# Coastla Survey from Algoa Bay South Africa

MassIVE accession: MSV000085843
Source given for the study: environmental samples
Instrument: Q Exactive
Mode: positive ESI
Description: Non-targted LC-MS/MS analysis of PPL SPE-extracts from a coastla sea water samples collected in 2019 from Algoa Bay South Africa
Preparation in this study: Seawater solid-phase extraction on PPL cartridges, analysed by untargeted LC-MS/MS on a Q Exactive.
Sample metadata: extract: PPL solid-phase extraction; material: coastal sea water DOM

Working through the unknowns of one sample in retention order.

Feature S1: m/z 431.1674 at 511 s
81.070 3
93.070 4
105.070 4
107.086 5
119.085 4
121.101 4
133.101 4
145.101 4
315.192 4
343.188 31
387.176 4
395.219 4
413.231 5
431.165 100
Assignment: Low-mass fragments fit 121.101 C9H13+, 119.085 C9H11+, 107.086 C8H11+, 105.070 C8H9+, 93.070 C7H9+, 81.070 C6H9+. Formula candidates: C16H32O11P+, score 0.33; C21H28NaO8+, score 0.09.

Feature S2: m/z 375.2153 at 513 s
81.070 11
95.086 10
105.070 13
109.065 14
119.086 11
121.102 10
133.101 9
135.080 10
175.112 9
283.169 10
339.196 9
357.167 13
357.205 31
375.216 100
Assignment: Best ion formula, uncertain: C22H31O5+.
Peak assignments: 81.070: C6H9+; 95.086: C7H11+; 105.070: C8H9+; 109.065: C7H9O+; 119.086: C9H11+; 121.102: C9H13+; 133.101: C10H13+; 175.112: C12H15O+; 283.169: C19H23O2+ loss of C3H8O3; 339.196: C22H27O3+ loss of 2 H2O; 375.216: precursor

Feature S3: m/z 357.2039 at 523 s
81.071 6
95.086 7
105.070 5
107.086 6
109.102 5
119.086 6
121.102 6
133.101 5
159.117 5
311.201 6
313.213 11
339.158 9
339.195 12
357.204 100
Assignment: Best ion formula, uncertain: C20H30NaO4+. A better scan would help confirm this.
Peak assignments: 81.071: C6H9+; 95.086: C7H11+; 105.070: C8H9+; 107.086: C8H11+; 109.102: C8H13+; 119.086: C9H11+; 121.102: C9H13+; 133.101: C10H13+; 159.117: C12H15+; 357.204: precursor

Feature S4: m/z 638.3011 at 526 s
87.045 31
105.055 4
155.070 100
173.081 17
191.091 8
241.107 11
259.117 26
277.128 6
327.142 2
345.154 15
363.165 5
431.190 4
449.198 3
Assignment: Likely CC(O)CC(=O)OC(C)CC(=O)OC(C)CC(=O)OC(C)CC(=O)OC(C)CC(=O)OC(C)CC(=O)OC(C)CC(=O)O (C28H44O15, [M+NH4]+). Class: Carboxylic acids and derivatives.
Possible structures for C28H44O15 [M+NH4]+ (probability): CC(O)CC(=O)OC(C)CC(=O)OC(C)CC(=O)OC(C)CC(=O)OC(C)CC(=O)OC(C)CC(=O)OC(C)CC(=O)O: 0.75; none of these: 0.25
Peak assignments: 87.045: C4H7O2+; 105.055: C4H9O3+; 155.070: C8H11O3+; 173.081: C8H13O4+; 191.091: C8H15O5+; 241.107: C12H17O5+; 259.117: C12H19O6+; 277.128: C12H21O7+; 345.154: C16H25O8+; 363.165: C16H27O9+

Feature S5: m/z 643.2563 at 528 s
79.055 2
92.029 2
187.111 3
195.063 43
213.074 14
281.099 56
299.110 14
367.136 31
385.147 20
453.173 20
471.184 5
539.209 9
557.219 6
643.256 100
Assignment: Composition C28H44NaO15+; not identified further. Class: Carboxylic acids and derivatives.
Peak assignments: 79.055: C6H7+; 195.063: C8H12NaO4+; 213.074: C8H14NaO5+; 299.110: C12H20NaO7+; 385.147: C16H26NaO9+; 453.173: C20H30NaO10+; 471.184: C20H32NaO11+; 643.256: precursor

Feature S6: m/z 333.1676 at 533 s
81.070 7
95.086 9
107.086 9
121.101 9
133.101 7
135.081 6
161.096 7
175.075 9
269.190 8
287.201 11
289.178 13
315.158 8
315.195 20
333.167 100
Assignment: Best ion formula, uncertain: C17H26NaO5+. A better scan would help confirm this.
Peak assignments: 81.070: C6H9+; 95.086: C7H11+; 107.086: C8H11+; 121.101: C9H13+; 133.101: C10H13+; 161.096: C11H13O+; 175.075: C11H11O2+; 289.178: C16H26NaO3+ loss of CO2; 315.158: C17H24NaO4+ loss of H2O; 333.167: precursor

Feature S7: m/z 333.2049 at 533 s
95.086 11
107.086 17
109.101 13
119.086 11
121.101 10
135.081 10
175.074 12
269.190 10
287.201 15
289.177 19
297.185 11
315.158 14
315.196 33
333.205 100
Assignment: Best ion formula, uncertain: C20H29O4+.
Peak assignments: 95.086: C7H11+; 107.086: C8H11+; 109.101: C8H13+; 119.086: C9H11+; 121.101: C9H13+; 269.190: C19H25O+ loss of CH2O2 + H2O; 287.201: C19H27O2+ loss of CH2O2; 297.185: C20H25O2+ loss of 2 H2O; 315.196: C20H27O3+ loss of H2O; 333.205: precursor

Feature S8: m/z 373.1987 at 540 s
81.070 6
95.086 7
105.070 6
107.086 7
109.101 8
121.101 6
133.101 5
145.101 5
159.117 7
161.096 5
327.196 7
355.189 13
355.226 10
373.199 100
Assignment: Best ion formula, uncertain: C20H30NaO5+.
Peak assignments: 81.070: C6H9+; 95.086: C7H11+; 105.070: C8H9+; 107.086: C8H11+; 109.101: C8H13+; 121.101: C9H13+; 133.101: C10H13+; 145.101: C11H13+; 159.117: C12H15+; 161.096: C11H13O+; 355.189: C20H28NaO4+ loss of H2O; 373.199: precursor

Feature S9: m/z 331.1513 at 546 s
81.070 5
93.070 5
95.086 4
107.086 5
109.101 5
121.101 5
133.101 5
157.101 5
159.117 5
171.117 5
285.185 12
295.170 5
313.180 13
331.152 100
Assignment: Ion C17H24NaO5+, likely [M+Na]+ of C17H24O5; structure open. A better scan would help confirm this.
Peak assignments: 81.070: C6H9+; 93.070: C7H9+; 95.086: C7H11+; 107.086: C8H11+; 109.101: C8H13+; 121.101: C9H13+; 133.101: C10H13+; 157.101: C12H13+; 159.117: C12H15+; 171.117: C13H15+; 331.152: precursor

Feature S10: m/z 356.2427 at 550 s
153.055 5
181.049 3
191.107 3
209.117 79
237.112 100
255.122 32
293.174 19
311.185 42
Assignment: Ion C19H34NO5+, likely [M+NH4]+ of C19H30O5; structure open.

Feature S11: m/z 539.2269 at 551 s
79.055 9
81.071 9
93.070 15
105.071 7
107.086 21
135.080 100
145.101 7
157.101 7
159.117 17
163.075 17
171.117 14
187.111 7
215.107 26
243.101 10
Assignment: Low-mass fragments fit 171.117 C13H15+, 159.117 C12H15+, 157.101 C12H13+, 145.101 C11H13+, 107.086 C8H11+, 93.070 C7H9+, 79.055 C6H7+.

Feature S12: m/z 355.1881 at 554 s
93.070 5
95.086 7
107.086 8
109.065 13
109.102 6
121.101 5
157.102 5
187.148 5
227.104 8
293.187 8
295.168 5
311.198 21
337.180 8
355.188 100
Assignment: Best ion formula, uncertain: C20H28NaO4+.
Peak assignments: 93.070: C7H9+; 95.086: C7H11+; 107.086: C8H11+; 109.065: C7H9O+; 109.102: C8H13+; 121.101: C9H13+; 157.102: C12H13+; 187.148: C14H19+; 227.104: C13H16NaO2+; 295.168: C18H24NaO2+ loss of C2H4O2; 355.188: precursor

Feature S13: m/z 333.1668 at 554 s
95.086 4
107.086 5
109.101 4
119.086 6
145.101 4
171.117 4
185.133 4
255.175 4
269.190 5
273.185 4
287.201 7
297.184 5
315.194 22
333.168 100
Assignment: Best ion formula, uncertain: C17H26NaO5+. A better scan would help confirm this.
Peak assignments: 95.086: C7H11+; 107.086: C8H11+; 109.101: C8H13+; 119.086: C9H11+; 145.101: C11H13+; 171.117: C13H15+; 185.133: C14H17+; 333.168: precursor

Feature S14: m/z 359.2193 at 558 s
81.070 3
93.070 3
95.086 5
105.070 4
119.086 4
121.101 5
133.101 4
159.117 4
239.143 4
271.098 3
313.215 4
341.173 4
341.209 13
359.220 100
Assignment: Best ion formula, uncertain: C20H32NaO4+.
Possible structures for C20H32O4 [M+Na]+ (probability): Prostaglandin A1, CCCCCC(O)C=CC1C=CC(=O)C1CCCCCCC(=O)O: 0.10; PGB1, CCCCCC(O)C=CC1=C(CCCCCCC(=O)O)C(=O)CC1: 0.04; none of these: 0.86
Peak assignments: 81.070: C6H9+; 93.070: C7H9+; 95.086: C7H11+; 105.070: C8H9+; 119.086: C9H11+; 121.101: C9H13+; 133.101: C10H13+; 159.117: C12H15+; 239.143: C17H19O+; 313.215: C19H30NaO2+ loss of CH2O2; 341.209: C20H30NaO3+ loss of H2O; 359.220: precursor

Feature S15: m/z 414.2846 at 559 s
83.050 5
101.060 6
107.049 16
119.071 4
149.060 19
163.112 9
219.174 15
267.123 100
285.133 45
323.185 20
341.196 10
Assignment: Composition C22H40NO6+; not identified further. Some main peaks are unassigned, so the spectrum may be mixed.

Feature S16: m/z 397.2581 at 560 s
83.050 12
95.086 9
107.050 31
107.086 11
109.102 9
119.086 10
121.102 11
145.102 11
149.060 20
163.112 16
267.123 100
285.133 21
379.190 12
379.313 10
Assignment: Ion C22H37O6+, likely [M+H]+ of C22H36O6; structure open.
Possible structures for C22H36O6 [M+H]+ (probability): CC(C)(C)c1cc(CCC(=O)OCC(CO)(CO)CO)cc(C(C)(C)C)c1O: 0.44; none of these: 0.56
Peak assignments: 83.050: C5H7O+; 95.086: C7H11+; 107.050: C7H7O+; 107.086: C8H11+; 109.102: C8H13+; 119.086: C9H11+; 121.102: C9H13+; 145.102: C11H13+; 149.060: C9H9O2+; 163.112: C11H15O+; 267.123: C14H19O5+

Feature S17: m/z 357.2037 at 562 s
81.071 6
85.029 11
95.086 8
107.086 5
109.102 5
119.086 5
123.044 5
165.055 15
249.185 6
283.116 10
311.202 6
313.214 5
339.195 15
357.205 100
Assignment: Best ion formula, uncertain: C20H30NaO4+.
Peak assignments: 81.071: C6H9+; 85.029: C4H5O2+; 95.086: C7H11+; 107.086: C8H11+; 109.102: C8H13+; 119.086: C9H11+; 123.044: C7H7O2+; 165.055: C9H9O3+; 249.185: C16H25O2+; 313.214: C19H30NaO2+ loss of CO2; 339.195: C20H28NaO3+ loss of H2O; 357.205: precursor

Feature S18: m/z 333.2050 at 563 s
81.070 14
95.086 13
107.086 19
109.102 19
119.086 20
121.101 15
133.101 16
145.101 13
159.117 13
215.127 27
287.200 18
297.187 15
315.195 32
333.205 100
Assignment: Ion C20H29O4+, likely [M+H]+ of C20H28O4; structure open.
Peak assignments: 81.070: C6H9+; 95.086: C7H11+; 107.086: C8H11+; 109.102: C8H13+; 119.086: C9H11+; 121.101: C9H13+; 133.101: C10H13+; 145.101: C11H13+; 159.117: C12H15+; 287.200: C19H27O2+ loss of CH2O2; 315.195: C20H27O3+ loss of H2O; 333.205: precursor

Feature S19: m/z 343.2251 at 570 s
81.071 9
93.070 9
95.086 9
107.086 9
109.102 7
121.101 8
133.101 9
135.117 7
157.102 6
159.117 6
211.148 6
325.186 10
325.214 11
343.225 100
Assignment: Best ion formula, uncertain: C20H32NaO3+. Another ion of the same compound would help confirm this.
Peak assignments: 81.071: C6H9+; 93.070: C7H9+; 95.086: C7H11+; 107.086: C8H11+; 109.102: C8H13+; 121.101: C9H13+; 133.101: C10H13+; 135.117: C10H15+; 157.102: C12H13+; 159.117: C12H15+; 325.214: C20H30NaO2+ loss of H2O; 343.225: precursor

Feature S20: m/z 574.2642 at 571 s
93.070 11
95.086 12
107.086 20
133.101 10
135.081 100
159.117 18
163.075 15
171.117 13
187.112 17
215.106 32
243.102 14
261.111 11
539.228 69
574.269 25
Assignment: Ion C30H40NO10+, likely [M+NH4]+ of C30H36O10; structure open.
Peak assignments: 93.070: C7H9+; 95.086: C7H11+; 107.086: C8H11+; 133.101: C10H13+; 159.117: C12H15+; 163.075: C10H11O2+; 171.117: C13H15+; 187.112: C13H15O+; 215.106: C14H15O2+; 243.102: C15H15O3+; 539.228: C30H35O9+ loss of H2O + NH3; 574.269: precursor

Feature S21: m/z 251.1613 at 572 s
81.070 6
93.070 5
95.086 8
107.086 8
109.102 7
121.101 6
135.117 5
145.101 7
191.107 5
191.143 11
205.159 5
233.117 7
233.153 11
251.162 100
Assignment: Low-mass fragments fit 109.102 C8H13+, 95.086 C7H11+, 81.070 C6H9+.

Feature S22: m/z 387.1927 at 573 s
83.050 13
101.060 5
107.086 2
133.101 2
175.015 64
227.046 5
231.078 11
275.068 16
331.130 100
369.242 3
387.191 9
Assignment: Best ion formula, uncertain: C21H27N2O5+.
Peak assignments: 83.050: C5H7O+; 101.060: C5H9O2+; 227.046: C12H7N2O3+; 275.068: C13H11N2O5+; 331.130: C17H19N2O5+ loss of C4H8; 387.191: precursor

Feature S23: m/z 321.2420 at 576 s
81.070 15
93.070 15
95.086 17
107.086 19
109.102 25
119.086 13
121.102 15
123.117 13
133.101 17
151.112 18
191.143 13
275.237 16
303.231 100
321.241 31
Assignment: Composition C20H33O3+; not identified further.
Peak assignments: 81.070: C6H9+; 93.070: C7H9+; 95.086: C7H11+; 107.086: C8H11+; 109.102: C8H13+; 119.086: C9H11+; 121.102: C9H13+; 123.117: C9H15+; 133.101: C10H13+; 151.112: C10H15O+; 191.143: C13H19O+; 275.237: C19H31O+ loss of CH2O2; 321.241: precursor

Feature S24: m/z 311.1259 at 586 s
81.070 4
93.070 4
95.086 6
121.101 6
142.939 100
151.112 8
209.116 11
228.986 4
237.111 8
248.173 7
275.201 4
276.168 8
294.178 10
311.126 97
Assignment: Low-mass fragments fit 151.112 C10H15O+, 121.101 C9H13+, 95.086 C7H11+.

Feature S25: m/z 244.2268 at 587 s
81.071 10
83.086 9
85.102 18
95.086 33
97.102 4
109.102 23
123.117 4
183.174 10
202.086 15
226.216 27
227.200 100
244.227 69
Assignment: Tentatively N-lauroylethanolamine, CCCCCCCCCCCC(=O)NCCO or a related isomer (C14H29NO2, [M+H]+).
Possible structures for C14H29NO2 [M+H]+ (probability): N-lauroylethanolamine, CCCCCCCCCCCC(=O)NCCO: 0.52; N-(3-hydroxypropyl)undecanamide, CCCCCCCCCCC(=O)NCCCO: 0.11; 2-aminoethyl dodecanoate, CCCCCCCCCCCC(=O)OCCN: 0.05; none of these: 0.32
Peak assignments: 81.071: C6H9+; 83.086: C6H11+; 85.102: C6H13+; 95.086: C7H11+; 97.102: C7H13+; 109.102: C8H13+; 123.117: C9H15+; 183.174: C12H23O+ loss of C2H7NO; 226.216: C14H28NO+ loss of H2O; 227.200: C14H27O2+ loss of NH3; 244.227: precursor

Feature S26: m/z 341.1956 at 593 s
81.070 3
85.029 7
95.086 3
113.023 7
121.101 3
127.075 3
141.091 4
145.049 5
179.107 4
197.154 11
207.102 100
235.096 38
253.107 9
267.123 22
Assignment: Ion C18H29O6+, likely [M+H]+ of C18H28O6; structure open.
Peak assignments: 85.029: C4H5O2+; 113.023: C5H5O3+; 145.049: C6H9O4+; 179.107: C11H15O2+; 197.154: C12H21O2+; 207.102: C12H15O3+; 253.107: C13H17O5+ loss of C5H12O; 267.123: C14H19O5+ loss of C4H10O

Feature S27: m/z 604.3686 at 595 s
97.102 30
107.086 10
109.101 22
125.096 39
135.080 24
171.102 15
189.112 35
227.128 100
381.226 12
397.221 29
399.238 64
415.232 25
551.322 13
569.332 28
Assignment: Best ion formula, uncertain: C30H54NO11+.
Peak assignments: 97.102: C7H13+; 107.086: C8H11+; 109.101: C8H13+; 125.096: C8H13O+; 171.102: C9H15O3+; 189.112: C9H17O4+; 227.128: C12H19O4+; 399.238: C21H35O7+; 551.322: C30H47O9+ loss of 2 H2O + NH3; 569.332: C30H49O10+ loss of H2O + NH3

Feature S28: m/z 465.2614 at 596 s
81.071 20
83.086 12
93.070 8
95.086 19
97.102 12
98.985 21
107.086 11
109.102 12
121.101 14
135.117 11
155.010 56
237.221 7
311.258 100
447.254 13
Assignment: Best ion formula, uncertain: C22H42O8P+.
Peak assignments: 81.071: C6H9+; 83.086: C6H11+; 93.070: C7H9+; 95.086: C7H11+; 97.102: C7H13+; 98.985: H4O4P+; 107.086: C8H11+; 109.102: C8H13+; 121.101: C9H13+; 135.117: C10H15+; 155.010: C3H8O5P+; 237.221: C16H29O+; 311.258: C19H35O3+

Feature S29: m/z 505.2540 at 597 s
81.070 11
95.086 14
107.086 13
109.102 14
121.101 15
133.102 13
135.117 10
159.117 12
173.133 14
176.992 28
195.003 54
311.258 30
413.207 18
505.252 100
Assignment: Ion C22H43NaO9P+, likely [M+Na]+ of C22H43O9P; structure open.
Peak assignments: 81.070: C6H9+; 95.086: C7H11+; 107.086: C8H11+; 109.102: C8H13+; 121.101: C9H13+; 133.102: C10H13+; 135.117: C10H15+; 159.117: C12H15+; 173.133: C13H17+; 176.992: C3H7NaO5P+; 195.003: C3H9NaO6P+; 311.258: C19H35O3+; 413.207: C19H35NaO6P+ loss of C3H8O3; 505.252: precursor
